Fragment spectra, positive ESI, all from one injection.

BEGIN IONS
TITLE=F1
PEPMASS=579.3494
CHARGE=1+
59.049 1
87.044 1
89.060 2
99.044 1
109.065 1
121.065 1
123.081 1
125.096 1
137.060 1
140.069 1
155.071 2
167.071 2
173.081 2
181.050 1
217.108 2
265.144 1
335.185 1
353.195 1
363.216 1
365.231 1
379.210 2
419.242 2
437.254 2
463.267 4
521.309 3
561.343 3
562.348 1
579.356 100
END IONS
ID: Low-mass fragments fit 155.071 C8H11O3+, 125.096 C8H13O+, 123.081 C8H11O+, 121.065 C8H9O+, 109.065 C7H9O+, 99.044 C5H7O2+, 89.060 C4H9O2+, 87.044 C4H7O2+, 59.049 C3H7O+. Possible markers: 89.060 (polyethylene glycol unit). Retention 4.6 min.

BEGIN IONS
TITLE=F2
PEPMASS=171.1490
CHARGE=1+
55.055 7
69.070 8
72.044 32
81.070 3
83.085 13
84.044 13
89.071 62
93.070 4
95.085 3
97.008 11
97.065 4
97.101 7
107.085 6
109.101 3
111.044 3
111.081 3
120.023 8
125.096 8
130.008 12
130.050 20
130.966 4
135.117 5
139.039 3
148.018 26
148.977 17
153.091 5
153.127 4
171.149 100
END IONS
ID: C9H19N2O+; most likely C9H18N2O as [M+H]+. No structure assigned. (p = 0.88). Retention 4.5 min.
Annotated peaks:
  171.149: precursor
  125.096: C8H13O+ (CH6N2 lost)
  111.081: C7H11O+ (C2H8N2 lost)
  109.101: C8H13+ (CH6N2O lost)
  107.085: C8H11+ (CH8N2O lost)
  97.101: C7H13+ (C2H6N2O lost)
  97.065: C6H9O+ (C3H10N2 lost)
  95.085: C7H11+ (C2H8N2O lost)
  93.070: C7H9+ (C2H10N2O lost)
  89.071: C3H9N2O+ (C6H10 lost)
  84.044: C4H6NO+ (C5H13N lost)
  83.085: C6H11+ (C3H8N2O lost)
  81.070: C6H9+ (C3H10N2O lost)
  72.044: C3H6NO+ (C6H13N lost)
  69.070: C5H9+
  55.055: C4H7+
Structure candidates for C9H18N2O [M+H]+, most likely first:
  0.14 3-Cyclohexyl-1,1-dimethylurea, CN(C)C(=O)NC1CCCCC1
  0.86 not listed

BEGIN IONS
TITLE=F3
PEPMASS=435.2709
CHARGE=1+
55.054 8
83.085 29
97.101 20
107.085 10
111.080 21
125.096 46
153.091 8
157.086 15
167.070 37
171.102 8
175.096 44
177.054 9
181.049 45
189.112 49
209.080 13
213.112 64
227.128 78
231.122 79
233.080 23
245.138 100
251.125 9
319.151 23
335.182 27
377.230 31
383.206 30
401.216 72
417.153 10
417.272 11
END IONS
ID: Low-mass fragments fit 171.102 C9H15O3+, 157.086 C8H13O3+, 153.091 C9H13O2+, 125.096 C8H13O+, 111.080 C7H11O+, 107.085 C8H11+, 97.101 C7H13+, 83.085 C6H11+, 55.054 C4H7+. Formula candidates: C23H40NaO6+ (score 0.16, explains 89%). Retention 4.5 min.

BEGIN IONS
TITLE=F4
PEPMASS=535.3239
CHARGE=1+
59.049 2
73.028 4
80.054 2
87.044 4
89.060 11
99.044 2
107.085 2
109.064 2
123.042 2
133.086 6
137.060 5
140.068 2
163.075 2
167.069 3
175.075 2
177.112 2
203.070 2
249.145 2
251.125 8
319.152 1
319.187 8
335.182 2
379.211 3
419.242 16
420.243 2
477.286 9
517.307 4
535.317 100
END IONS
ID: Low-mass fragments fit 133.086 C6H13O3+, 109.064 C7H9O+, 107.085 C8H11+, 99.044 C5H7O2+, 89.060 C4H9O2+, 87.044 C4H7O2+, 73.028 C3H5O2+, 59.049 C3H7O+. Possible markers: 133.086 (polyethylene glycol unit), 89.060 (polyethylene glycol unit). Retention 4.5 min.

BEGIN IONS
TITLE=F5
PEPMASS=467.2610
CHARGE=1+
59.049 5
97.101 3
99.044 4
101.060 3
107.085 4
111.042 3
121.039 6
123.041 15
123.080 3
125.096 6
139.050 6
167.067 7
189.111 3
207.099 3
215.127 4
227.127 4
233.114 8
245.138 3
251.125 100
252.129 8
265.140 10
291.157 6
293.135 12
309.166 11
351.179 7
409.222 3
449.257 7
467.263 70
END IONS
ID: Tentative composition C23H40NaO8+. The call may need more than this one scan. (p = 0.58). Retention 4.5 min.
Annotated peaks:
  467.263: precursor
  309.166: C15H26NaO5+
  293.135: C14H22NaO5+
  291.157: C15H24NaO4+
  265.140: C13H22NaO4+
  251.125: C12H20NaO4+
  233.114: C12H18NaO3+
  227.127: C12H19O4+
  215.127: C11H19O4+
  167.067: C7H12NaO3+
  125.096: C8H13O+
  123.041: C5H8NaO2+
  107.085: C8H11+
  99.044: C5H7O2+
  59.049: C3H7O+

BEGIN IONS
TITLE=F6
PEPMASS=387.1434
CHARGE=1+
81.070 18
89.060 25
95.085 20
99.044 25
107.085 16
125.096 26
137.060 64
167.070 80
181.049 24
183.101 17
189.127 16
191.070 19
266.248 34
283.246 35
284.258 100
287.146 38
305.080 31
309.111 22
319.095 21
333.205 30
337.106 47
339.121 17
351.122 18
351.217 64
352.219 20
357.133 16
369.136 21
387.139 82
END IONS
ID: Mass differences fit CH2O to 357.133, 2 H2O to 351.122. Low-mass fragments fit 125.096 C8H13O+, 107.085 C8H11+, 99.044 C5H7O2+, 95.085 C7H11+, 89.060 C4H9O2+, 81.070 C6H9+. Possible markers: 89.060 (polyethylene glycol unit). Retention 4.5 min.

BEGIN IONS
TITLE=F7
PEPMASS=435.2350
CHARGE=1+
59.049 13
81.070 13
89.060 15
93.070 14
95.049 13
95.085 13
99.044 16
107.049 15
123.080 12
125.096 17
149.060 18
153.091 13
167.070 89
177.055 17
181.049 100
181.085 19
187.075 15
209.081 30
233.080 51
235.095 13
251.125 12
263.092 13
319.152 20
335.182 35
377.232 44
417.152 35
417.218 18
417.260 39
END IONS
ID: Low-mass fragments fit 125.096 C8H13O+, 123.080 C8H11O+, 107.049 C7H7O+, 99.044 C5H7O2+, 95.085 C7H11+, 95.049 C6H7O+, 93.070 C7H9+, 89.060 C4H9O2+, 81.070 C6H9+, 59.049 C3H7O+. Formula candidates: C22H36NaO7+ (score 0.25, explains 80%). Retention 4.5 min.

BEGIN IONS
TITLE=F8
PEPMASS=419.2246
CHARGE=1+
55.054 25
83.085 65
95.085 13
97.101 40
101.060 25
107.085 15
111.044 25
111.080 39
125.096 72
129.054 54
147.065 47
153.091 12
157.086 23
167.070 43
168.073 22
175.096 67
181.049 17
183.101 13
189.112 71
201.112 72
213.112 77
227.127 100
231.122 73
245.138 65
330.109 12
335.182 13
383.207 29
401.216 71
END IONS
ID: Likely magnesium adduct ion: MgC17H36N4O4Cl+. (p = 0.58). Retention 4.6 min.

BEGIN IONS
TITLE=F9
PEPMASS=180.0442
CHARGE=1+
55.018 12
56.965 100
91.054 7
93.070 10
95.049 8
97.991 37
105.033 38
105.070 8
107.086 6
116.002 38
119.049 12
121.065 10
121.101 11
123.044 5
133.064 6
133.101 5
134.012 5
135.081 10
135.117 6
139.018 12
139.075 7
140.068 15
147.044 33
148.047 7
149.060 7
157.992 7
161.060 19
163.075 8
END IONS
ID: Likely calcium adduct ion: CaC6H10N3O+. This scan alone may not settle the call. (p = 0.92). Retention 4.5 min.

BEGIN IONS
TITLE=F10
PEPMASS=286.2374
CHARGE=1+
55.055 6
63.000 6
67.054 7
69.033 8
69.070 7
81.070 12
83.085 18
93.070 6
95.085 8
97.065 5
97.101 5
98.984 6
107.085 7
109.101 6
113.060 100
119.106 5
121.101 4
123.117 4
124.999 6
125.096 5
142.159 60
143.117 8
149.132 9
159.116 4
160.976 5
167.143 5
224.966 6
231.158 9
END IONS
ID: Tentative composition C16H32NO3+. (p = 0.78). Retention 4.5 min.
Annotated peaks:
  167.143: C11H19O+
  149.132: C11H17+
  125.096: C8H13O+
  123.117: C9H15+
  121.101: C9H13+
  119.106: C6H15O2+
  113.060: C6H9O2+
  109.101: C8H13+
  107.085: C8H11+
  97.101: C7H13+
  97.065: C6H9O+
  95.085: C7H11+
  93.070: C7H9+
  83.085: C6H11+
  81.070: C6H9+
  69.070: C5H9+
  69.033: C4H5O+
  67.054: C5H7+
  55.055: C4H7+

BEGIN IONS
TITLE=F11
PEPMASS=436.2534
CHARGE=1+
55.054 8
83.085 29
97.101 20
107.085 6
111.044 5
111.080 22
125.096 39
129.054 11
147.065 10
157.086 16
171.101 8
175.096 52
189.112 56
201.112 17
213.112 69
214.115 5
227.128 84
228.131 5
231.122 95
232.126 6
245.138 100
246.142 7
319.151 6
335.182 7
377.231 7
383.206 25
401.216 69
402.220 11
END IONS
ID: Tentative composition C20H38NO9+. Retention 4.5 min.
Annotated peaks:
  401.216: C20H33O8+ (H2O + NH3 lost)
  383.206: C20H31O7+ (2 H2O + NH3 lost)
  245.138: C12H21O5+
  231.122: C11H19O5+
  227.128: C12H19O4+
  213.112: C11H17O4+
  201.112: C10H17O4+
  189.112: C9H17O4+
  175.096: C8H15O4+
  171.101: C9H15O3+
  157.086: C8H13O3+
  147.065: C6H11O4+
  129.054: C6H9O3+
  125.096: C8H13O+
  111.080: C7H11O+
  111.044: C6H7O2+
  107.085: C8H11+
  97.101: C7H13+
  83.085: C6H11+
  55.054: C4H7+

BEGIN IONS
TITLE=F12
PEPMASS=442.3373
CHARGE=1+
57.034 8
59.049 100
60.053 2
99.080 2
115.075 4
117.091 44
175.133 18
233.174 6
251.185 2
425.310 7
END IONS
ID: [M+NH4]+ of C21H44O8, probably PPG (7), CC(O)COC(C)COC(C)COC(C)COC(C)COC(C)COC(C)CO. Likely class: Organooxygen compounds. (p = 0.86). Retention 4.5 min.
Annotated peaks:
  425.310: C21H45O8+ (NH3 lost)
  233.174: C12H25O4+
  175.133: C9H19O3+
  117.091: C6H13O2+
  59.049: C3H7O+
  57.034: C3H5O+
Structure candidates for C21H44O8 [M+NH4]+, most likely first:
  0.86 PPG (7), CC(O)COC(C)COC(C)COC(C)COC(C)COC(C)COC(C)CO
  0.03 CC(O)COCC(C)OCC(C)OCC(C)OCC(C)OCC(C)OCC(C)O
  0.11 not listed

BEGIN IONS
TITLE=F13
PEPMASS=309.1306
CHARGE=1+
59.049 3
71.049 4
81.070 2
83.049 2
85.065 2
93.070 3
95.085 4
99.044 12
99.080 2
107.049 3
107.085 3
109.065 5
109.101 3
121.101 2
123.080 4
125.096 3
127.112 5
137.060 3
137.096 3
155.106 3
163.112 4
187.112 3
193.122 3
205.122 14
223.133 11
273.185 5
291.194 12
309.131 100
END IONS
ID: Tentative composition C14H22NaO6+. This ion alone may not settle the call. (p = 0.87). Retention 4.5 min.
Annotated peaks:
  309.131: precursor
  223.133: C13H19O3+ (CH3NaO3 lost)
  205.122: C13H17O2+
  193.122: C12H17O2+
  187.112: C13H15O+
  163.112: C11H15O+
  155.106: C9H15O2+
  137.096: C9H13O+
  137.060: C8H9O2+
  127.112: C8H15O+
  125.096: C8H13O+
  123.080: C8H11O+
  121.101: C9H13+
  109.101: C8H13+
  109.065: C7H9O+
  107.085: C8H11+
  107.049: C7H7O+
  99.080: C6H11O+
  99.044: C5H7O2+
  95.085: C7H11+
  93.070: C7H9+
  85.065: C5H9O+
  83.049: C5H7O+
  81.070: C6H9+
  71.049: C4H7O+
  59.049: C3H7O+

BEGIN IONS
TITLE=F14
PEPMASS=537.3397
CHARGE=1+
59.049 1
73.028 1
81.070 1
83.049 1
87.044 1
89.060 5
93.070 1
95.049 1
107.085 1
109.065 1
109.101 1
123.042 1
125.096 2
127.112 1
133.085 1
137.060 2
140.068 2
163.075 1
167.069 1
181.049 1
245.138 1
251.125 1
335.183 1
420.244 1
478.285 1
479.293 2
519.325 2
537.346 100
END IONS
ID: Low-mass fragments fit 137.060 C8H9O2+, 133.085 C6H13O3+, 127.112 C8H15O+, 125.096 C8H13O+, 109.101 C8H13+, 109.065 C7H9O+, 107.085 C8H11+, 95.049 C6H7O+, 93.070 C7H9+, 89.060 C4H9O2+, 87.044 C4H7O2+, 83.049 C5H7O+, 81.070 C6H9+, 73.028 C3H5O2+, 59.049 C3H7O+. Possible markers: 133.085 (polyethylene glycol unit), 89.060 (polyethylene glycol unit). Retention 4.5 min.

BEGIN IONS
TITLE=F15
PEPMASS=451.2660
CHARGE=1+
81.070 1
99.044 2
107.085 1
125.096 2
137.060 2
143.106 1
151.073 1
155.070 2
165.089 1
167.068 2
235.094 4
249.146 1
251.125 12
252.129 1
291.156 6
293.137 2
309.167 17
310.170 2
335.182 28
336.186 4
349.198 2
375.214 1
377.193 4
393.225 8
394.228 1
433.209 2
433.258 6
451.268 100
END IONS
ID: Tentative composition C23H40NaO7+. This scan alone may not settle the call. (p = 0.70). Retention 4.6 min.
Annotated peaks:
  451.268: precursor
  393.225: C20H34NaO6+ (C3H6O lost)
  377.193: C19H30NaO6+ (C4H10O lost)
  375.214: C20H32NaO5+ (C3H8O2 lost)
  349.198: C18H30NaO5+
  335.182: C17H28NaO5+
  309.167: C15H26NaO5+
  293.137: C14H22NaO5+
  291.156: C15H24NaO4+
  251.125: C12H20NaO4+
  249.146: C13H22NaO3+
  235.094: C11H16NaO4+
  167.068: C7H12NaO3+
  165.089: C8H14NaO2+
  155.070: C8H11O3+
  151.073: C7H12NaO2+
  143.106: C8H15O2+
  137.060: C8H9O2+
  125.096: C8H13O+
  99.044: C5H7O2+

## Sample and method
Instrument: Q Exactive
Run type: pooled QC
Method: C18 positive ESI Q Exactive Plus
Title: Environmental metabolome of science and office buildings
Keywords: built environment
Repository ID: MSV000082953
